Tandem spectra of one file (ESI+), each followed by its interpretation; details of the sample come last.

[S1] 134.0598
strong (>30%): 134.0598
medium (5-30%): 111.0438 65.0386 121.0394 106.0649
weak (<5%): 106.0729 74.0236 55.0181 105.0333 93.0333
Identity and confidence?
Ion formula C8H8NO+; adduct and structure open. tR 10.3 min.

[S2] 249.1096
strong (>30%): 249.1096 [precursor] 207.1009 [C12H15O3+ (H3NaO lost)]
medium (5-30%): 153.0542 [C8H9O3+ (C4H9NaO lost)] 208.0943 189.0905 [C12H13O2+ (H5NaO2 lost)] 231.1000 203.1038 [C11H16NaO2+ (CH2O2 lost)] 203.0881 149.0960 [C10H13O+] 107.0852 [C8H11+]
What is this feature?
Tentative composition C12H18NaO4+. This spectrum alone may not be enough to confirm it. tR 10.3 min.

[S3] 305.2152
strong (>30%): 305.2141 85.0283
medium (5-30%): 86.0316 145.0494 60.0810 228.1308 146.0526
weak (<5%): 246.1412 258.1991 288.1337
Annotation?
Mass differences fit C3H9N to 246.1412. By mass alone: 85.0283 C4H5O2+, 60.0810 C3H10N+. tR 10.3 min.

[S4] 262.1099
strong (>30%): 95.0853 [C7H11+] 141.0909 [C8H13O2+] 262.1089 [precursor] 58.0653 [C3H8N+] 135.0437 [C8H7O2+] 216.1037 123.0804 [C8H11O+]
medium (5-30%): 244.0978 122.0269 [C3H8NO2S+] 110.0961 [C7H12N+]
Identity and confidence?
C11H20NO4S+; most likely C11H19NO4S as [M+H]+. No structure assigned. tR 10.3 min.

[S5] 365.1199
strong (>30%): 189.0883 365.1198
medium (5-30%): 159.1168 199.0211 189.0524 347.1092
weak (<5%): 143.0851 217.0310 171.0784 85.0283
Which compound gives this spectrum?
Mass differences fit C6H8O6 to 189.0883. Candidate ion formulas, none certain: C16H22NaO8+, score 0.66. Top candidate: [M+Na]+ of C16H22O8. Assuming C16H22NaO8+: fragment formulas: 347.1092 C16H20NaO7+, 217.0310 C6H10NaO7+, 199.0211 C6H8NaO6+, 189.0883 C10H14NaO2+, 189.0524 C9H10NaO3+, 159.1168 C12H15+, 143.0851 C11H11+. tR 10.3 min.

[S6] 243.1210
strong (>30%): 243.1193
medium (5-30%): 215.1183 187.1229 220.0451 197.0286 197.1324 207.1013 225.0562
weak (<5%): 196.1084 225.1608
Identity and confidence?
No confident match or formula. tR 10.4 min.

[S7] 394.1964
strong (>30%): 235.1072 [C12H15N2O3+] 120.0806 [C8H10N+]
medium (5-30%): 263.1015 [C13H15N2O4+] 262.0747 201.1232 [C9H17N2O3+] 218.0827 86.0963 [C5H12N+] 132.1014 [C6H14NO2+]
weak (<5%): 189.1017
Identity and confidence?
Tentatively Leu-Phe-Asp, CC(C)CC(N)C(=O)NC(Cc1ccccc1)C(=O)NC(CC(=O)O)C(=O)O or a related isomer (C19H27N3O6, [M+H]+). tR 10.4 min.

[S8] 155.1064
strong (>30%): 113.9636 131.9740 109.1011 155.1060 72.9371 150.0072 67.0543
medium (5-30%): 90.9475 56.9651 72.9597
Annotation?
C9H15O2+; most likely C9H14O2 as [M+H]+. No structure assigned. Much of the strong signal is not assigned to this ion. tR 10.4 min.

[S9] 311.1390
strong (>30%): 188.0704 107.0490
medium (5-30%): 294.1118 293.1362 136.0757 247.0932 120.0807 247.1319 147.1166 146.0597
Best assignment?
Mass differences fit NH3 to 294.1118. Candidate ion formulas, none certain: C18H19N2O3+, score 0.89. Assuming C18H19N2O3+: peaks explained: 294.1118 C18H16NO3+, 188.0704 C11H10NO2+, 147.1166 C11H15+, 146.0597 C9H8NO+, 136.0757 C8H10NO+, 120.0807 C8H10N+, 107.0490 C7H7O+. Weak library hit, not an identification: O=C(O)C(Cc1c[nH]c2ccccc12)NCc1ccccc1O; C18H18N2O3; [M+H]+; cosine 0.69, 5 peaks. tR 10.4 min.

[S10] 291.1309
strong (>30%): 291.1310 [precursor]
medium (5-30%): 274.0221 245.0917 274.1042 [C13H17NNaO4+ (NH3 lost)] 169.0582 [C5H10N2NaO3+] 152.0316 [C5H7NNaO3+] 188.0704 [C11H10NO2+] 227.0812 130.0650 [C9H8N+]
weak (<5%): 151.0478 [C5H8N2NaO2+]
Best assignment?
C13H20N2NaO4+; most likely C13H20N2O4 as [M+Na]+. No structure assigned. tR 10.4 min.

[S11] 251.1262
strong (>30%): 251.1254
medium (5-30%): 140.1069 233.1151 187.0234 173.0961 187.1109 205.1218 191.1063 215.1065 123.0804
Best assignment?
Mass differences fit H2O to 233.1151, CH2O2 to 205.1218, C2H4O2 to 191.1063, CH2O2 + H2O to 187.1109. By mass alone: 140.1069 C8H14NO+, 123.0804 C8H11O+. tR 10.4 min.

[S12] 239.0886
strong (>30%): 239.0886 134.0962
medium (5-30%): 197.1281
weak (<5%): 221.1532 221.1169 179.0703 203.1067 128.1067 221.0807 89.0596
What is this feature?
Tentative composition C10H16NaO5+. Another ion of the same compound would help confirm this. tR 10.4 min.

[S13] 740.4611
strong (>30%): 89.0596 [C4H9O2+ (piece *CCOCCO)] 133.0858 [C6H13O3+ (piece *CCOCCOCCO)]
medium (5-30%): 177.1121 [C8H17O4+ (piece *CCOCCOCCOCCO)] 87.0440 [C4H7O2+] 131.0702 [C6H11O3+] 175.0962 [C8H15O4+]
weak (<5%): 107.0702 221.1379
Identity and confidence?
[M+NH4]+ of C32H66O17, probably HO-PEG16-OH, OCCOCCOCCOCCOCCOCCOCCOCCOCCOCCOCCOCCOCCOCCOCCOCCO. Likely class: Organooxygen compounds. tR 10.4 min.
Ranked candidates for C32H66O17 [M+NH4]+: HO-PEG16-OH, OCCOCCOCCOCCOCCOCCOCCOCCOCCOCCOCCOCCOCCOCCOCCOCCO (83%); other (17%)

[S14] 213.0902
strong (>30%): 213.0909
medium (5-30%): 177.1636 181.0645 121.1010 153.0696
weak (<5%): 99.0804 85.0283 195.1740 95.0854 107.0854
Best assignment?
Tentative composition C14H13O2+. This spectrum alone may not be enough to confirm it. tR 10.5 min.

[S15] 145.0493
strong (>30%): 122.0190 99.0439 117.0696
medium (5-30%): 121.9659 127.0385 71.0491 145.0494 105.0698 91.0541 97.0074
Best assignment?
Ion formula C6H9O4+; adduct and structure open. tR 10.5 min.

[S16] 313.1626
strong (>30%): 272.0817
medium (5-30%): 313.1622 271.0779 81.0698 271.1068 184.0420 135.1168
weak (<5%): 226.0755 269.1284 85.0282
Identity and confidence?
Tentative composition C16H25O6+. This scan alone may not settle the call. Much of the strong signal is not assigned to this ion. tR 10.5 min.

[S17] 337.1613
strong (>30%): 337.1612 [precursor]
medium (5-30%): 144.0653 [C6H10NO3+] 120.0806 [C8H10N+] 102.0549 [C4H8NO2+] 166.0854 [C9H12NO2+] 199.0208 319.1517 [C14H19N6O3+ (H2O lost)]
weak (<5%): 172.0599 [C7H10NO4+] 161.0576 [C6H5N6+] 85.0283 [C4H5O2+]
Which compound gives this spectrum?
[M+H]+ of C14H20N6O4, probably CC(=O)N1C2NC3C4NC2N(C(C)=O)C1C(N3C(C)=O)N4C(C)=O. tR 10.5 min.
Ranked candidates for C14H20N6O4 [M+H]+: CC(=O)N1C2NC3C4NC2N(C(C)=O)C1C(N3C(C)=O)N4C(C)=O (72%); other (28%)

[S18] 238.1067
strong (>30%): 120.0805 [C8H10N+] 192.1015 [C11H14NO2+ (CH2O2 lost)]
medium (5-30%): 150.0911 [C9H12NO+ (C3H4O3 lost)] 166.0859 [C9H12NO2+ (C3H4O2 lost)] 179.0700 [C10H11O3+ (C2H5NO lost)] 164.0701 [C9H10NO2+ (C3H6O2 lost)] 196.0967 [C10H14NO3+ (C2H2O lost)]
weak (<5%): 238.1062 [precursor] 220.0975
Annotation?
C12H16NO4+; most likely C12H15NO4 as [M+H]+. No structure assigned. tR 10.5 min.
Ranked candidates for C12H15NO4 [M+H]+: N-lactoyl-phenylalanine, CC(O)C(=O)NC(Cc1ccccc1)C(=O)O (21%); other (79%)

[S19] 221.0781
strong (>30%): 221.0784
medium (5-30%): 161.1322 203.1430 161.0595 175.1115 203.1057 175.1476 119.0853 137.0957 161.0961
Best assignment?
C10H14NaO4+; most likely C10H14O4 as [M+Na]+. No structure assigned. tR 10.5 min.

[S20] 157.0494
strong (>30%): 133.0494 68.9972 [C3HO2+ (C4H8O2 lost)] 139.0025 111.0075 [C5H3O3+ (C2H6O lost)] 129.0181 [C5H5O4+ (C2H4 lost)]
medium (5-30%): 105.0182 [C3H5O4+ (C4H4 lost)] 115.9640 129.0696 133.9745 157.0510 [precursor]
Identity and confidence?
Ion formula C7H9O4+; adduct and structure open. tR 10.6 min.

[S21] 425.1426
strong (>30%): 249.1106 207.1013 [C12H15O3+] 231.1011 [C14H15O3+] 425.1419 [precursor] 203.1065 [C13H15O2+] 267.1220 [C14H19O5+]
medium (5-30%): 85.0283 [C4H5O2+] 407.1327 [C20H23O9+ (H2O lost)] 221.1169 [C13H17O3+] 189.0911 [C12H13O2+]
Which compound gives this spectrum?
Ion formula C20H25O10+; adduct and structure open. tR 10.6 min.

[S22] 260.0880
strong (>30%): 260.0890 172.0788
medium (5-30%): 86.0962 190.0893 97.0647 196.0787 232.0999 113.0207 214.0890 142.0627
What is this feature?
Tentative composition C12H15NNaO4+. This scan alone may not settle the call. tR 10.6 min.

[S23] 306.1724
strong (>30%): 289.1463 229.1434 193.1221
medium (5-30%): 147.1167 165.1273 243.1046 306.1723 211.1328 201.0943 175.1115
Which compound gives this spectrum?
Mass differences fit NH3 to 289.1463. Candidate ion formulas, none certain: C14H28NO4S+, score 0.83. Assuming C14H28NO4S+: main product ions: 289.1463 C14H25O4S+, 243.1046 C12H19O3S+, 229.1434 C12H21O4+, 211.1328 C12H19O3+, 201.0943 C10H17O2S+, 193.1221 C12H17O2+, 175.1115 C12H15O+, 165.1273 C11H17O+, 147.1167 C11H15+. tR 10.6 min.

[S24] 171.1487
strong (>30%): 171.1489 [precursor] 89.0708 [C3H9N2O+ (C6H10 lost)]
medium (5-30%): 72.0443 [C3H6NO+ (C6H13N lost)] 69.0699 [C5H9+] 135.1167 153.1270 83.0853 [C6H11+ (C3H8N2O lost)] 107.0853 [C8H11+ (CH8N2O lost)] 81.0699 [C6H9+ (C3H10N2O lost)] 95.0855 [C7H11+ (C2H8N2O lost)]
Which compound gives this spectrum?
Tentatively 3-Cyclohexyl-1,1-dimethylurea, CN(C)C(=O)NC1CCCCC1 or a related isomer (C9H18N2O, [M+H]+). tR 10.6 min.
Ranked candidates for C9H18N2O [M+H]+: 3-Cyclohexyl-1,1-dimethylurea, CN(C)C(=O)NC1CCCCC1 (29%); other (71%)

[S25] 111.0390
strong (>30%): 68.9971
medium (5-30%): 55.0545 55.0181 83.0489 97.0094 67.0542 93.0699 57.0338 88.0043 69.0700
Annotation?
Not annotated. tR 10.6 min.

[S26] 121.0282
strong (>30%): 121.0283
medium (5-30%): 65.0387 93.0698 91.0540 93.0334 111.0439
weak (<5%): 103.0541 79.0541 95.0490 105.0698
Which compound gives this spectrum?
[M+H-H2O]+ of C7H6O3; best candidate, uncertain: Salicylic acid, O=C(O)c1ccccc1O. tR 10.6 min.

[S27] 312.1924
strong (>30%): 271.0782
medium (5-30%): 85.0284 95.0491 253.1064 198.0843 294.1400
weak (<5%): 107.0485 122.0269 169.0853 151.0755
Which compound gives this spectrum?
Tentative composition C15H26N3O4+. Another ion of the same compound would help confirm this. Much of the strong signal is not assigned to this ion. tR 10.6 min.

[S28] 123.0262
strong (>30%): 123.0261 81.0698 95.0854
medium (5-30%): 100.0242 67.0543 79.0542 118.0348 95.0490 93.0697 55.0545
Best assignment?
Unassigned. tR 10.7 min.

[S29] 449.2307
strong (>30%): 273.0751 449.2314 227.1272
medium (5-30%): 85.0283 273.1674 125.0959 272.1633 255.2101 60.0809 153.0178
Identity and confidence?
Candidate ion formulas, none certain: C20H37N2O7S+, score 0.64. Assuming C20H37N2O7S+: main product ions: 273.1674 C18H25S+, 273.0751 C7H17N2O7S+, 272.1633 C17H22NO2+, 255.2101 C19H27+, 227.1272 C12H19O4+, 153.0178 C7H5O4+, 125.0959 C8H13O+, 85.0283 C4H5O2+, 60.0809 C3H10N+. tR 10.7 min.

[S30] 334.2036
strong (>30%): 239.1637 [C14H23O3+ (C2H9NOS lost)] 317.1769 [C16H29O4S+ (NH3 lost)] 334.2041 [precursor] 113.0959 [C7H13O+] 221.1529 [C14H21O2+] 195.1379 [C12H19O2+] 99.0803 [C6H11O+] 135.1167 [C10H15+] 127.0752 [C7H11O2+] 299.1657
Annotation?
Tentative composition C16H32NO4S+. tR 10.7 min.

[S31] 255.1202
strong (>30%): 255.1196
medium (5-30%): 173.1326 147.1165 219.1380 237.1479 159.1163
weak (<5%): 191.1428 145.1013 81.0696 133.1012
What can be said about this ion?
By mass alone: 145.1013 C11H13+, 81.0696 C6H9+. tR 10.7 min.

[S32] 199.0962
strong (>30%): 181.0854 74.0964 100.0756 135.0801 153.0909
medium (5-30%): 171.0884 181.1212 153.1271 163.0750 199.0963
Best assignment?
C10H15O4+; most likely C10H14O4 as [M+H]+. No structure assigned. tR 10.8 min.

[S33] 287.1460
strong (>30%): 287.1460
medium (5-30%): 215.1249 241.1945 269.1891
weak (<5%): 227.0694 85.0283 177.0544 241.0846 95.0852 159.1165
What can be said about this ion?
By mass alone: 159.1165 C12H15+, 95.0852 C7H11+, 85.0283 C4H5O2+. tR 10.8 min.

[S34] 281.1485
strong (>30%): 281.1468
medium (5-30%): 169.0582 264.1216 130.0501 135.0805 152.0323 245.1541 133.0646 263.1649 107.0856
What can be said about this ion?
Mass differences fit NH3 to 264.1216. By mass alone: 135.0805 C9H11O+, 130.0501 C5H8NO3+, 107.0856 C8H11+. tR 10.8 min.

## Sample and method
Source: Homo sapiens
Treatment: nonsmokers
Material: urine
Method: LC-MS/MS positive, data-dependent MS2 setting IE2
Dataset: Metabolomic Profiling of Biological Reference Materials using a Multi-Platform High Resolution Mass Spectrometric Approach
